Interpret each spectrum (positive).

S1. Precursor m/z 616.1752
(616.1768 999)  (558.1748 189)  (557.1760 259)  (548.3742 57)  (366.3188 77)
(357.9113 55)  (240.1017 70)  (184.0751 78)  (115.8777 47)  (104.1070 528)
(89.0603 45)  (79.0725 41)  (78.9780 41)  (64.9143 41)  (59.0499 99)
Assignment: Small ions: 104.1070 C5H14NO+, 89.0603 C4H9O2+, 59.0499 C3H7O+. Commonly read as 104.1070 (choline), though other structures fit. No confident formula. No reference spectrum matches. RT = 250 s

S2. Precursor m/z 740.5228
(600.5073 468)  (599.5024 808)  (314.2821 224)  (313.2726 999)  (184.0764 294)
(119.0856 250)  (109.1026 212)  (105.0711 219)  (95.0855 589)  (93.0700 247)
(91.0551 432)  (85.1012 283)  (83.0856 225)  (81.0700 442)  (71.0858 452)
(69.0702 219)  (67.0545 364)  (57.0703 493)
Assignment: Tentative composition C39H76NNaO8P+. Likely class: Glycerophospholipids. This ion alone may not settle the call. Confidence 0.87. RT = 267 s.
Peaks: 57.0703 = C4H9+; 67.0545 = C5H7+; 69.0702 = C5H9+; 71.0858 = C5H11+; 81.0700 = C6H9+; 83.0856 = C6H11+; 85.1012 = C6H13+; 91.0551 = C7H7+; 93.0700 = C7H9+; 95.0855 = C7H11+; 105.0711 = C8H9+; 109.1026 = C8H13+; 119.0856 = C9H11+; 184.0764 = C12H10NO+; 313.2726 = C19H37O3+; 599.5024 = C37H68NaO4+

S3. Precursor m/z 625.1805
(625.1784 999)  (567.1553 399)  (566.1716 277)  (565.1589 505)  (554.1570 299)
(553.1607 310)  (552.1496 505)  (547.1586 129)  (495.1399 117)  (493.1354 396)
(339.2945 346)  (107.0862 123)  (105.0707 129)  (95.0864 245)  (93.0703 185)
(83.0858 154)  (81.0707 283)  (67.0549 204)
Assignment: Precursor loses C2H4O2 to 565.1589, C5H8O4 to 493.1354. Small ions: 107.0862 C8H11+, 105.0707 C8H9+, 95.0864 C7H11+, 93.0703 C7H9+, 83.0858 C6H11+, 81.0707 C6H9+, 67.0549 C5H7+. No confident formula. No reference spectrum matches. RT = 269 s

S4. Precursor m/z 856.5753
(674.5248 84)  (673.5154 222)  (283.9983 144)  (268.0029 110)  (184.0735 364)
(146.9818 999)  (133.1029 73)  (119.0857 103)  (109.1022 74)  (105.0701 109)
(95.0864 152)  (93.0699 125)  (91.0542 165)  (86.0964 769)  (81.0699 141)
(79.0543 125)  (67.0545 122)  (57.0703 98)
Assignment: Tentative composition C48H84NNaO8P+. Confidence 0.59. RT = 308 s.
Peaks: 57.0703 = C4H9+; 67.0545 = C5H7+; 79.0543 = C6H7+; 81.0699 = C6H9+; 86.0964 = C5H12N+; 91.0542 = C7H7+; 93.0699 = C7H9+; 95.0864 = C7H11+; 105.0701 = C8H9+; 109.1022 = C8H13+; 119.0857 = C9H11+; 146.9818 = C2H5NaO4P+

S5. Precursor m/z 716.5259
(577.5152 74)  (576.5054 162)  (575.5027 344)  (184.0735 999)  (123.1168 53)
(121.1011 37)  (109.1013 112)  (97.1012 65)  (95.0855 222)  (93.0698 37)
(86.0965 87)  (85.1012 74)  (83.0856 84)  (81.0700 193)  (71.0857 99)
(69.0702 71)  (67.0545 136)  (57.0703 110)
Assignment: The ion is C39H75NO8P+. Likely class: Glycerophospholipids. A better scan would help confirm this. Confidence 0.93. RT = 352 s.
Peaks: 57.0703 = C4H9+; 67.0545 = C5H7+; 69.0702 = C5H9+; 71.0857 = C5H11+; 81.0700 = C6H9+; 83.0856 = C6H11+; 85.1012 = C6H13+; 86.0965 = C5H12N+; 95.0855 = C7H11+; 97.1012 = C7H13+; 109.1013 = C8H13+; 123.1168 = C9H15+; 184.0735 = C5H15NO4P+; 575.5027 = C37H67O4+

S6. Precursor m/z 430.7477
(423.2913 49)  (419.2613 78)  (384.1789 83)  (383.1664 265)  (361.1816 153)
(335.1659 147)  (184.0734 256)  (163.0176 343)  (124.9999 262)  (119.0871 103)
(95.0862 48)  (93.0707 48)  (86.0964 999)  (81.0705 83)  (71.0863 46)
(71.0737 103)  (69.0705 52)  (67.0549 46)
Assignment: Small ions: 86.0964 C5H12N+, 81.0705 C6H9+, 69.0705 C5H9+. No confident formula. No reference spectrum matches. RT = 358 s

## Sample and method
Organism or sample type: Mus musculus
Acquired on: Q-Exactive
Study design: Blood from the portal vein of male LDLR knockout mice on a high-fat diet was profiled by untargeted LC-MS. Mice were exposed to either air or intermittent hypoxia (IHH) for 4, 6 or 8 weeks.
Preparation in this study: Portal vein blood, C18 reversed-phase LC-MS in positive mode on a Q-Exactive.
Material: portal vein blood
Medium: high-fat diet
Latitude and longitude as deposited: 32.84 N, 117.26 W
Genotype: LDLR knockout
Method: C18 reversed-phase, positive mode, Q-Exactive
Treatment: intermittent hypoxia (IHH)
Time: 6 weeks
Study: Mouse Blood Metabolites
Accession: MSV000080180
